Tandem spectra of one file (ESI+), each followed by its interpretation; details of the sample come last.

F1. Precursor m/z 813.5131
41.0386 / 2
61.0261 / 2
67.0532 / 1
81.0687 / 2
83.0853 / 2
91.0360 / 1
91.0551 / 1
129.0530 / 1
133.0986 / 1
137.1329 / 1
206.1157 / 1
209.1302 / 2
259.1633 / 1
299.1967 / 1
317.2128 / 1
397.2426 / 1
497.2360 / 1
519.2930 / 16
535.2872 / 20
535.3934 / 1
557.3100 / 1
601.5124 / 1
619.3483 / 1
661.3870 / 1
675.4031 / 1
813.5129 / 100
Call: Ion formula probably C45H74NaO11+. Retention time: 310 s.
Peak assignments: 41.0386 = C3H5+; 67.0532 = C5H7+; 81.0687 = C6H9+; 83.0853 = C6H11+; 91.0551 = C7H7+; 129.0530 = C4H10NaO3+; 137.1329 = C10H17+; 299.1967 = C18H28NaO2+; 397.2426 = C18H37O9+; 535.3934 = C30H56NaO6+; 601.5124 = C37H70NaO4+; 661.3870 = C35H58NaO10+; 675.4031 = C36H60NaO10+; 813.5129 = C45H74NaO11+ precursor

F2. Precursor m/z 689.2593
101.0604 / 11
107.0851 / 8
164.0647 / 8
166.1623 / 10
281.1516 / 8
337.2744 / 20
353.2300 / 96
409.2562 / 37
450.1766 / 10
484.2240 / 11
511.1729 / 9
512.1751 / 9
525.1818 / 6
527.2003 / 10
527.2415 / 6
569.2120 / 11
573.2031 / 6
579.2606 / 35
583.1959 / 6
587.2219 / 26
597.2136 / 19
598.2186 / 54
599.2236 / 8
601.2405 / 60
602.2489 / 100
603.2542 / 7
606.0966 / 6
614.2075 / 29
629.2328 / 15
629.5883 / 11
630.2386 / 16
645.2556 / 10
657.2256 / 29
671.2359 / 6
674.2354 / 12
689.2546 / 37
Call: Fragments with one fitting formula: 107.0851 C8H11+, 101.0604 C5H9O2+. Retention time: 312 s.

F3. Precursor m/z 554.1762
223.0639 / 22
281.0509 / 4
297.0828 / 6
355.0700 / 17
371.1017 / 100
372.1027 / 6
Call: Likely siloxane background ion. Retention time: 314 s.

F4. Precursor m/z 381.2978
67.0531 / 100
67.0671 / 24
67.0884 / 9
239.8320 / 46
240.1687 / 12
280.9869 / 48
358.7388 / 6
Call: Ion formula C21H42NaO4+; adduct and structure open. This ion alone may not settle the call. Much of the strong signal is not assigned to this ion. Retention time: 318 s.

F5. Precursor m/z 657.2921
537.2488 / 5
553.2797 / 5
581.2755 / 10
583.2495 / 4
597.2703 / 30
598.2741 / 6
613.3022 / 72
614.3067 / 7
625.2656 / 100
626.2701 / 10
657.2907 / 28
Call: Ion formula probably C36H41N4O8+. A better scan would help confirm this. Retention time: 323 s.
Peak assignments: 581.2755 = C34H37N4O5+; 583.2495 = C33H35N4O6+; 597.2703 = C34H37N4O6+; 613.3022 = C35H41N4O6+; 625.2656 = C35H37N4O7+; 657.2907 = C36H41N4O8+ precursor

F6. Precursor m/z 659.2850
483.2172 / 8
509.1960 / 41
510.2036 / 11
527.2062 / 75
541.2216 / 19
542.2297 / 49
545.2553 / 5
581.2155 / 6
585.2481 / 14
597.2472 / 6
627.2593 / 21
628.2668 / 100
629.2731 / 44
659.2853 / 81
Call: C37H40N4NaO6+; most likely C37H40N4O6 as [M+Na]+. No structure assigned. Retention time: 352 s.
Candidates for C37H40N4O6 [M+Na]+, with the chance of each: C=CC1=C(C)C2=CC3=NC(=C(CC(=O)OC)C4=NC(=CC5=NC(=CC1=N2)C(C)=C5CC)C(C)=C4C(=O)OC)C(CCC(=O)OC)C3C 0.19; C=Cc1c2[nH]c(c1C)C=C1NC(=C3c4[nH]c(c(C)c4C(=O)C3C(=O)OC)C=c3[nH]c(c(C=O)c3CC)=C2)C(CCC(=O)OCC)C1C 0.19; not listed 0.62
Peak assignments: 545.2553 = C34H33N4O3+; 627.2593 = C36H36N4NaO5+; 628.2668 = C36H37N4NaO5+•; 659.2853 = C37H40N4NaO6+ precursor

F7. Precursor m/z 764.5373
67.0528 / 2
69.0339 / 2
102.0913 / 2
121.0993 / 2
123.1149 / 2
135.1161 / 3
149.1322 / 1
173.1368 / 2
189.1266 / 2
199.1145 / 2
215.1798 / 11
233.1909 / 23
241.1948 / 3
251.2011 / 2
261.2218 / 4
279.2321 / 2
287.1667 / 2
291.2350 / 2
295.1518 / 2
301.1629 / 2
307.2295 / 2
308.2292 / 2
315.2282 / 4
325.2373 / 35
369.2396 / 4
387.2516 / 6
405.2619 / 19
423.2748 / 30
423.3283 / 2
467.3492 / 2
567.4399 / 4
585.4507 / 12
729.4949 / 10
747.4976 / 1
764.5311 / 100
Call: Losses from the precursor: H2O + NH3 to 729.4949. Fragments with one fitting formula: 135.1161 C10H15+, 69.0339 C4H5O+. Retention time: 354 s.

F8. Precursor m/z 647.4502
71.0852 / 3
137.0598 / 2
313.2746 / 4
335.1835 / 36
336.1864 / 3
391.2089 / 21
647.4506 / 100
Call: C36H64NaO8+; most likely C36H64O8 as [M+Na]+. No structure assigned. Retention time: 367 s.
Peak assignments: 71.0852 = C5H11+; 137.0598 = C8H9O2+; 313.2746 = C19H37O3+; 391.2089 = C20H32NaO6+; 647.4506 = C36H64NaO8+ precursor

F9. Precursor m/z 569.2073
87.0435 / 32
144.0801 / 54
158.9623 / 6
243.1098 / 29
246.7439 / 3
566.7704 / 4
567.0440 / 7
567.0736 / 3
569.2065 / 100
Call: Ion formula probably C30H34ClN2O7+. A better scan would help confirm this. Retention time: 368 s.
Candidates for C30H33ClN2O7 [M+H]+, with the chance of each: CCC(=O)c1ccc(Cl)cc1-c1cc(=O)n(C(CCOC(C)(C)C)C(=O)Nc2ccc(C(=O)O)cc2)cc1OC 0.37; not listed 0.63
Peak assignments: 87.0435 = C4H7O2+; 144.0801 = C10H10N+; 243.1098 = C8H20ClN2O4+; 569.2065 = C30H34ClN2O7+ precursor

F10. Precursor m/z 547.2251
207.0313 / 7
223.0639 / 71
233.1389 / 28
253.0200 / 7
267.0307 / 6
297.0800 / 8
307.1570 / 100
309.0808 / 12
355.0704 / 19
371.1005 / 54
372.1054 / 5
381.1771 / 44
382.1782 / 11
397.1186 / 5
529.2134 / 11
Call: Losses from the precursor: H2O to 529.2134. Candidate ion formulas, none certain: C31H35N2O5S+, score 0.18. Retention time: 369 s.

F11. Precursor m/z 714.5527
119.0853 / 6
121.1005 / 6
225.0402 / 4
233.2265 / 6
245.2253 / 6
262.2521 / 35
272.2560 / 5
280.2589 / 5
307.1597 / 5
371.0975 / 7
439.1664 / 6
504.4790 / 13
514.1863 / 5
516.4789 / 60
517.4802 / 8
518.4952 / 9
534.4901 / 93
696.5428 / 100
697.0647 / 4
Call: Tentatively the lipid HexCer 34:2;O3 (C40H75NO9, [M+H]+). Retention time: 370 s.
Peak assignments: 119.0853 = C9H11+; 121.1005 = C9H13+; 225.0402 = C10H9O6+; 233.2265 = C17H29+; 245.2253 = C18H29+; 262.2521 = C18H32N+; 272.2560 = C16H34NO2+; 504.4790 = C33H62NO2+; 516.4789 = C34H62NO2+; 518.4952 = C34H64NO2+; 534.4901 = C34H64NO3+; 696.5428 = C40H74NO8+

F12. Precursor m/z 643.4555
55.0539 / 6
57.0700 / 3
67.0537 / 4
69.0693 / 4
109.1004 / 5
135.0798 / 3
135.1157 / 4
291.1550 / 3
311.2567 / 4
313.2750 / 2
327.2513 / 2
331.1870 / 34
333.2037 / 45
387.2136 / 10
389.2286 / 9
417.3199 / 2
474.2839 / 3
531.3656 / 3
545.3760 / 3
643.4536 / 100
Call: Fragments with one fitting formula: 109.1004 C8H13+, 69.0693 C5H9+, 67.0537 C5H7+, 57.0700 C4H9+, 55.0539 C4H7+. Retention time: 372 s.

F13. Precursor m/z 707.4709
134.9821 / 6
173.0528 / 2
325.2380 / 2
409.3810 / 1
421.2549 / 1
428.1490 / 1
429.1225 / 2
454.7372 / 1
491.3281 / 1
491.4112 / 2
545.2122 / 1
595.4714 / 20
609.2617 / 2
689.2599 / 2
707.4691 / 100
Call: Ion formula probably C38H68NaO10+. This ion alone may not settle the call. Retention time: 375 s.
Peak assignments: 325.2380 = C19H33O4+; 491.4112 = C31H55O4+; 595.4714 = C37H64NaO4+; 707.4691 = C38H68NaO10+ precursor

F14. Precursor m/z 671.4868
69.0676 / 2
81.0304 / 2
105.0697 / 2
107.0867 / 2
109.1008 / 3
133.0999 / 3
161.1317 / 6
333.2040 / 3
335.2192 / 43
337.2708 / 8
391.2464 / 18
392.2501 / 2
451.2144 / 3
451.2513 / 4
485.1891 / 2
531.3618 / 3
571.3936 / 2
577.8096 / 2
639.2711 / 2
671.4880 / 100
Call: Ion formula probably C39H68NaO7+. A better scan would help confirm this. Retention time: 376 s.
Candidates for C39H68O7 [M+Na]+, with the chance of each: Uvaricin, CCCCCCCCCCC(OC(C)=O)C1CCC(C2CCC(C(O)CCCCCCCCCCCCC3=CC(C)OC3=O)O2)O1 0.16; CCCCCCCCCCCCC(OC(C)=O)C1CCC(C(CCCCCCCCCCCCC2=CC(C)OC2=O)OC(C)=O)O1 0.03; CCCCCCCCCCC(OC(C)=O)C1CCC(C2CCC(C(O)CCCCCCCCCCCCC3C=C(C)OC3=O)O2)O1 0.03; not listed 0.78
Peak assignments: 81.0304 = C3H6NaO+; 105.0697 = C8H9+; 109.1008 = C8H13+; 133.0999 = C10H13+; 161.1317 = C12H17+; 531.3618 = C30H52NaO6+; 571.3936 = C33H56NaO6+; 671.4880 = C39H68NaO7+ precursor

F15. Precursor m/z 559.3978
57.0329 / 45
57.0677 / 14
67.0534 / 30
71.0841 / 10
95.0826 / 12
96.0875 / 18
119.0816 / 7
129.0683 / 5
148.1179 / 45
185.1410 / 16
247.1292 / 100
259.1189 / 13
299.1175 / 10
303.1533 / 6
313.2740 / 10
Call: Ion formula probably C34H55O6+. Retention time: 376 s.

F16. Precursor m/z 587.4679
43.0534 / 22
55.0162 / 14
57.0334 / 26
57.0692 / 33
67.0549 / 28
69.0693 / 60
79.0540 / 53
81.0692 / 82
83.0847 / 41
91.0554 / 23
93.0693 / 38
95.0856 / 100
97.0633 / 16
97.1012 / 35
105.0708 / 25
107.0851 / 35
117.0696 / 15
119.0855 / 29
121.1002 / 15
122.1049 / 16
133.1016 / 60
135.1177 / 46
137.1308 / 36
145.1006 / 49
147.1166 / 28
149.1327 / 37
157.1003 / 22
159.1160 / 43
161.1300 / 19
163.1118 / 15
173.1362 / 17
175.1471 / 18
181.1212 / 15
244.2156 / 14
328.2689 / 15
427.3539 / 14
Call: Ion formula probably C37H63O5+. Retention time: 379 s.
Peak assignments: 43.0534 = C3H7+; 57.0334 = C3H5O+; 57.0692 = C4H9+; 67.0549 = C5H7+; 69.0693 = C5H9+; 79.0540 = C6H7+; 81.0692 = C6H9+; 83.0847 = C6H11+; 93.0693 = C7H9+; 95.0856 = C7H11+; 97.0633 = C6H9O+; 97.1012 = C7H13+; 105.0708 = C8H9+; 107.0851 = C8H11+; 117.0696 = C9H9+; 119.0855 = C9H11+; 121.1002 = C9H13+; 133.1016 = C10H13+; 135.1177 = C10H15+; 145.1006 = C11H13+; 147.1166 = C11H15+; 149.1327 = C11H17+; 157.1003 = C12H13+; 159.1160 = C12H15+; 163.1118 = C11H15O+; 175.1471 = C13H19+; 181.1212 = C11H17O2+; 427.3539 = C29H47O2+

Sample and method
Sample origin: Thapsia garganica
Preparation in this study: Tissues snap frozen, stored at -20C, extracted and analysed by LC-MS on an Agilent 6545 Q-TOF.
Dataset: Thapsia Chemical Defense
Accession: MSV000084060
